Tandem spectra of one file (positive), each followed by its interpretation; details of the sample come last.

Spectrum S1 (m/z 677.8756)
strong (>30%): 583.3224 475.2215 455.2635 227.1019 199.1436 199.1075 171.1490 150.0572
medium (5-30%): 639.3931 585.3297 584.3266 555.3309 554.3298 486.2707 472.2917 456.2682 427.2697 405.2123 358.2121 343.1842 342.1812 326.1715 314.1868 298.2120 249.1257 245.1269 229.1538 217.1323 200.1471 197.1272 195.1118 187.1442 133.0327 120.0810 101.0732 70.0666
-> Fragments with one fitting formula: 120.0810 C8H10N+. No formula scored well. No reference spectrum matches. Retention 4.9 min.

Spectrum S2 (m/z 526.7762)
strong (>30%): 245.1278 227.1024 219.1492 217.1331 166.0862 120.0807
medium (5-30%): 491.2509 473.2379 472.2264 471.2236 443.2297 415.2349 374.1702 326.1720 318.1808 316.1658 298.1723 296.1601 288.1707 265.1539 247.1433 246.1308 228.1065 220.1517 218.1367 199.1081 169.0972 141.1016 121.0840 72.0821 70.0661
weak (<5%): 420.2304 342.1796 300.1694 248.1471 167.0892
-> Fragments with one fitting formula: 169.0972 C8H13N2O2+, 120.0807 C8H10N+. No formula scored well. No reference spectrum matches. Retention 4.9 min.

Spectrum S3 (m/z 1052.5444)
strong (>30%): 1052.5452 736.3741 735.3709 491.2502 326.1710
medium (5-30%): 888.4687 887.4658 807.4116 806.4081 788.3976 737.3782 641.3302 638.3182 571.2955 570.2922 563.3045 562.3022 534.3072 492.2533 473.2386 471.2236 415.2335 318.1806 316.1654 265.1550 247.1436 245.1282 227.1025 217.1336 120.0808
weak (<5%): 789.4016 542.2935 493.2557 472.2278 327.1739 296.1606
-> [M+H]+ of C55H73N9O12; a weak lead is CC(NC(=O)C(NC(=O)C(N)Cc1ccccc1)C(C)C)C(=O)N1CCCC1C(=O)NC(Cc1ccccc1)C(=O)N1CCCC1C(=O)NC(CCC(=O)O)C(=O)NC(C(=O)NC(Cc1ccccc1)C(=O)O)C(C)C or something close to it. Likely class: Carboxylic acids and derivatives. Confidence 0.67. Retention 4.9 min.
Assigned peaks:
- m/z 1052.5452 C55H74N9O12+ (precursor)
- m/z 887.4658 C46H63N8O10+
- m/z 326.1710 C15H24N3O5+
- m/z 318.1806 C17H24N3O3+
- m/z 316.1654 C17H22N3O3+
- m/z 296.1606 C14H22N3O4+
- m/z 265.1550 C14H21N2O3+
- m/z 247.1436 C14H19N2O2+
- m/z 245.1282 C14H17N2O2+
- m/z 227.1025 C10H15N2O4+
- m/z 217.1336 C13H17N2O+
- m/z 120.0808 C8H10N+
Candidates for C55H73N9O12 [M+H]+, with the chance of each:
- 67% CC(NC(=O)C(NC(=O)C(N)Cc1ccccc1)C(C)C)C(=O)N1CCCC1C(=O)NC(Cc1ccccc1)C(=O)N1CCCC1C(=O)NC(CCC(=O)O)C(=O)NC(C(=O)NC(Cc1ccccc1)C(=O)O)C(C)C
- 33% none of these

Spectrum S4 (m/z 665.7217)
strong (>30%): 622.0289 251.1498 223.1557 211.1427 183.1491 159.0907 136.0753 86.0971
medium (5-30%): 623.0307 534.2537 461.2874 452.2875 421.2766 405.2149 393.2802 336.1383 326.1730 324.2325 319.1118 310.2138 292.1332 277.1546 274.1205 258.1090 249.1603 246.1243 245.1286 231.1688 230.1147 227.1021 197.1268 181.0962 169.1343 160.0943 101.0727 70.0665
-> Fragments with one fitting formula: 169.1343 C9H17N2O+, 86.0971 C5H12N+. No formula scored well. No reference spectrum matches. Retention 5.0 min.

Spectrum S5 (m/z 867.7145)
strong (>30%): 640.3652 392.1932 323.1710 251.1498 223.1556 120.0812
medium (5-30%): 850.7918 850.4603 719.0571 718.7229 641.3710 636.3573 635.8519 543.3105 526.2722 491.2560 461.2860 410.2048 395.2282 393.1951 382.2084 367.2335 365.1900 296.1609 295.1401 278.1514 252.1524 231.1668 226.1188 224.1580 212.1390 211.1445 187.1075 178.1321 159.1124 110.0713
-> Fragments with one fitting formula: 120.0812 C8H10N+, 110.0713 C5H8N3+. No formula scored well. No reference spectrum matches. Retention 5.0 min.

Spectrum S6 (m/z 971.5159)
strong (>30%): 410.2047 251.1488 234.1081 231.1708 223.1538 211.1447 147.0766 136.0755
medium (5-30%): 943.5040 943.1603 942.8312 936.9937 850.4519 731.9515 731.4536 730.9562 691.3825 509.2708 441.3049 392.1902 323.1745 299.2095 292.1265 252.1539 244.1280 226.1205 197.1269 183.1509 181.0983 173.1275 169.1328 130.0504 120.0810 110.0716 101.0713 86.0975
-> Fragments with one fitting formula: 147.0766 C5H11N2O3+, 130.0504 C5H8NO3+, 120.0810 C8H10N+, 110.0716 C5H8N3+, 101.0713 C4H9N2O+. No formula scored well. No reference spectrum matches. Retention 5.0 min.

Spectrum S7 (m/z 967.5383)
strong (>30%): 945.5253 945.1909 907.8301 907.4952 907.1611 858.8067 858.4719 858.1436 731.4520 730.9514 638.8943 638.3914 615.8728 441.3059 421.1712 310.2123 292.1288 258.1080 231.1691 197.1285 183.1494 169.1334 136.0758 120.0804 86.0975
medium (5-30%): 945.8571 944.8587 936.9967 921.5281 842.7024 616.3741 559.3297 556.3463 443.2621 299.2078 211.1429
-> Fragments with one fitting formula: 136.0758 C8H10NO+, 120.0804 C8H10N+. No formula scored well. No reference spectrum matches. Retention 5.0 min.

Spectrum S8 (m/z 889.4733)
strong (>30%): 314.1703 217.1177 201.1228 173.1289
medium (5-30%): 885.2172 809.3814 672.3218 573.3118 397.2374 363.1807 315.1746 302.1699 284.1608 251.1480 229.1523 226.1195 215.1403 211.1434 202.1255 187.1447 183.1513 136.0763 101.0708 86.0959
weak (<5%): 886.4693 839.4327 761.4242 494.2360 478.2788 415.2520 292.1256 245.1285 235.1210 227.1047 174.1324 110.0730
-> Fragments with one fitting formula: 173.1289 C8H17N2O2+, 136.0763 C8H10NO+, 101.0708 C4H9N2O+, 86.0959 C5H12N+. No formula scored well. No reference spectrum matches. Retention 5.0 min.

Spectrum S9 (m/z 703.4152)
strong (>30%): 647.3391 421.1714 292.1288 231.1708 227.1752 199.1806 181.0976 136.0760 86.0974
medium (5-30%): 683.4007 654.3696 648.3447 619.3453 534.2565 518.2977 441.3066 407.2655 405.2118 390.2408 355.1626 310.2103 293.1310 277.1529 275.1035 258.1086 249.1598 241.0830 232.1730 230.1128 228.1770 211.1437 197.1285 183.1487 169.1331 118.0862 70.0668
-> Fragments with one fitting formula: 136.0760 C8H10NO+, 118.0862 C5H12NO2+. No formula scored well. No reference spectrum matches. Retention 5.1 min.

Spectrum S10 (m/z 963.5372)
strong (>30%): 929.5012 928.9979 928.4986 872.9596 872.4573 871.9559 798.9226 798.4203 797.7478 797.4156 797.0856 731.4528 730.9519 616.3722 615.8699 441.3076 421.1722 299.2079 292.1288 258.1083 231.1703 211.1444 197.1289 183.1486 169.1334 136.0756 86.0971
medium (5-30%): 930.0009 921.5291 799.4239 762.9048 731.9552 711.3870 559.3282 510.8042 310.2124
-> Losses from the precursor: H2O + NH3 to 928.4986, C2H2O to 921.5291. Fragments with one fitting formula: 169.1334 C9H17N2O+, 136.0756 C8H10NO+, 86.0971 C5H12N+. No formula scored well. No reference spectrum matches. Retention 5.1 min.

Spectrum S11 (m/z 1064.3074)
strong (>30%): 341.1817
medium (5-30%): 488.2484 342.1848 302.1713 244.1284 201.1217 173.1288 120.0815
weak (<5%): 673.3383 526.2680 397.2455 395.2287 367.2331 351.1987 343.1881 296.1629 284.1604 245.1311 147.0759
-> Fragments with one fitting formula: 173.1288 C8H17N2O2+, 120.0815 C8H10N+. No formula scored well. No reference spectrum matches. Retention 5.2 min.

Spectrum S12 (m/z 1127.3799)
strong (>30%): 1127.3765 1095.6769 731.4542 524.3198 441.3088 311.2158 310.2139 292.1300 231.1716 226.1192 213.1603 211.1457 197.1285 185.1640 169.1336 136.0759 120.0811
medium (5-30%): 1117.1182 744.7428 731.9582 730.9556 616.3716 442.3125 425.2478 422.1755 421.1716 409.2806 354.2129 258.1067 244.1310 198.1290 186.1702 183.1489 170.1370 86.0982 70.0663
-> Fragments with one fitting formula: 169.1336 C9H17N2O+, 136.0759 C8H10NO+, 120.0811 C8H10N+. No formula scored well. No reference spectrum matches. Retention 5.2 min.

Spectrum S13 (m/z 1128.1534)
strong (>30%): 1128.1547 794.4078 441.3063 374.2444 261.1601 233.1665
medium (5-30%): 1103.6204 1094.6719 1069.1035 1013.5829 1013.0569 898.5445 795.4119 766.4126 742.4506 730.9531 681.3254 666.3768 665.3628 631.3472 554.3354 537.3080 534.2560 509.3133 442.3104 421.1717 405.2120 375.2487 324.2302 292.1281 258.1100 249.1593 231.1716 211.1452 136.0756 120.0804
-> Fragments with one fitting formula: 136.0756 C8H10NO+, 120.0804 C8H10N+. No formula scored well. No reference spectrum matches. Retention 5.3 min.

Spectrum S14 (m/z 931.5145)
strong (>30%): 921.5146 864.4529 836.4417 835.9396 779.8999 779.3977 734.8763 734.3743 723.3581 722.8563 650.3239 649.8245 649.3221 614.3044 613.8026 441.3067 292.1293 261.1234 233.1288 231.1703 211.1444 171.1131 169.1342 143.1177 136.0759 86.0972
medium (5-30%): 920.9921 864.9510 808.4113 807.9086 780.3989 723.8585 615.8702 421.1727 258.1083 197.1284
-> Fragments with one fitting formula: 171.1131 C8H15N2O2+, 169.1342 C9H17N2O+, 136.0759 C8H10NO+. No formula scored well. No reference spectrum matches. Retention 5.3 min.

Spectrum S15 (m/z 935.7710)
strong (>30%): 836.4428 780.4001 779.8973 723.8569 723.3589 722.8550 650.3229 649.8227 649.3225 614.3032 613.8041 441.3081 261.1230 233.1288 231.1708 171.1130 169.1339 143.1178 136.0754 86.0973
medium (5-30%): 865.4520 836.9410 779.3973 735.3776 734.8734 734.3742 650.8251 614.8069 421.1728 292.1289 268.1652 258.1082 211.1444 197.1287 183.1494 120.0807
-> Fragments with one fitting formula: 171.1130 C8H15N2O2+, 169.1339 C9H17N2O+, 143.1178 C7H15N2O+, 120.0807 C8H10N+. No formula scored well. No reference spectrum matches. Retention 5.3 min.

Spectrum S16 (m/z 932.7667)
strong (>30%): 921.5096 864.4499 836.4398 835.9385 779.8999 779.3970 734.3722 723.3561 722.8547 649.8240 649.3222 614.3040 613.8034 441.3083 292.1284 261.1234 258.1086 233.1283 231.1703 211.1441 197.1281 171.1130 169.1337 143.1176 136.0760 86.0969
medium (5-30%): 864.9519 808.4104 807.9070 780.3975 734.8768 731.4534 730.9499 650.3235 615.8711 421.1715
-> Fragments with one fitting formula: 171.1130 C8H15N2O2+, 169.1337 C9H17N2O+, 136.0760 C8H10NO+, 86.0969 C5H12N+. No formula scored well. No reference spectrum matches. Retention 5.3 min.

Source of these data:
Source given for the study: food metagenome
Acquired on: maXis
This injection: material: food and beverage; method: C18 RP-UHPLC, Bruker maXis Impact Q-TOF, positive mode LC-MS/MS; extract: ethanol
Dataset: Global Foodomics dataset 3500
